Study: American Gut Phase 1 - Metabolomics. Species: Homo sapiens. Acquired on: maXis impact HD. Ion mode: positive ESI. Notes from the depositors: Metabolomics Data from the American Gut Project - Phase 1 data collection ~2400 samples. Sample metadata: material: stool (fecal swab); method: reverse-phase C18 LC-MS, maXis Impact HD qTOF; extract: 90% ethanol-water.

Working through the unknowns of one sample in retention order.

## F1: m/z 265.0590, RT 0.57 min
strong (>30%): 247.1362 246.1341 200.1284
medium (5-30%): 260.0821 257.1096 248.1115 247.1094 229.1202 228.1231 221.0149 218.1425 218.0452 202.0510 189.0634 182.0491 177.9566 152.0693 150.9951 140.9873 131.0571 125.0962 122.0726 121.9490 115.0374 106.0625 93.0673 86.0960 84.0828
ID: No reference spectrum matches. Formula: undetermined. By mass alone: 86.0960 C5H12N+. Possible markers: 86.0960 (leucine or isoleucine immonium).

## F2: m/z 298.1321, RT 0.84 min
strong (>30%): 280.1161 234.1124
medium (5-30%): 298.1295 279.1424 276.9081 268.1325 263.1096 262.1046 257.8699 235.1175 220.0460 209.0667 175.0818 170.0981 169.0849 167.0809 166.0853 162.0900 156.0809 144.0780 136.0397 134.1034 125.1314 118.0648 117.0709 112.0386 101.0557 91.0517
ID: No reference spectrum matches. Formula: undetermined. By mass alone: 156.0809 C11H10N+, 125.1314 C9H17+, 118.0648 C8H8N+, 112.0386 C5H6NO2+.

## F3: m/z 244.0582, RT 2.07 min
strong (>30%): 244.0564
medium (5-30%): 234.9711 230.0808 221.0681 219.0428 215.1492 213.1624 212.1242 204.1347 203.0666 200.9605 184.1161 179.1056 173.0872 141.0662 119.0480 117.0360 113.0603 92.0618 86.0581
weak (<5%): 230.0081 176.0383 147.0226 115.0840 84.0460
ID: Tentative composition C11H11NNaO4+. Another ion of the same compound would help confirm this.

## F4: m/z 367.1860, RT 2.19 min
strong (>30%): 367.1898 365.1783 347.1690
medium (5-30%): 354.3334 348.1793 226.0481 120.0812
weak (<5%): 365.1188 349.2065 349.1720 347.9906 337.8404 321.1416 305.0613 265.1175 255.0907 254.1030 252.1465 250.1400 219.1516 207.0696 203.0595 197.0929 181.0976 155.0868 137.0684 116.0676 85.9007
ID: Tentative composition C18H27N2O6+. This scan alone may not settle the call. Some main peaks are unassigned, so the spectrum may be mixed.

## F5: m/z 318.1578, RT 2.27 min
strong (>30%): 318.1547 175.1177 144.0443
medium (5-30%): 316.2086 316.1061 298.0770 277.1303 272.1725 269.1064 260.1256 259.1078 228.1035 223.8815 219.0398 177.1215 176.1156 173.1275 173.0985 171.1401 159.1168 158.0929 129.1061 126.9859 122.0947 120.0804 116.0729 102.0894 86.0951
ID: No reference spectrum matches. Formula: undetermined. By mass alone: 159.1168 C12H15+, 120.0804 C8H10N+.

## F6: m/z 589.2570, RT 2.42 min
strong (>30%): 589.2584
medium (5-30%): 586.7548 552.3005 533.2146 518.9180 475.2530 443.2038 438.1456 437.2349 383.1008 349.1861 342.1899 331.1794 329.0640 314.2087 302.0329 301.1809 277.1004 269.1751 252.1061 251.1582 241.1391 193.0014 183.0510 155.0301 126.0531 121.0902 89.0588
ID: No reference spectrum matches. Formula: undetermined. By mass alone: 89.0588 C4H9O2+. Possible markers: 89.0588 (polyethylene glycol unit).

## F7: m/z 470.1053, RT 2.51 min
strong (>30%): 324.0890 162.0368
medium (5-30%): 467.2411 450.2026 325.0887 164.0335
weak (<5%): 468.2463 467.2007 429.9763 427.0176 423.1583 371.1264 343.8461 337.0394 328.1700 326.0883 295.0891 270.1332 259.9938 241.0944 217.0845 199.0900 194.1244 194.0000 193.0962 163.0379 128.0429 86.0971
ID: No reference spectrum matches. Formula candidates: C21H21NNaO10+ 0.25.

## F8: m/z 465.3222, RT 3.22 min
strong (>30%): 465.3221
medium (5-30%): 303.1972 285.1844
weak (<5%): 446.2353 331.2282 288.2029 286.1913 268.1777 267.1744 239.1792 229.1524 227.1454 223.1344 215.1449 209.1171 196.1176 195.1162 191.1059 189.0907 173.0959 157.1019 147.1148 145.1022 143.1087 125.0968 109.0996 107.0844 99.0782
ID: Ion formula C27H45O6+; adduct and structure open.
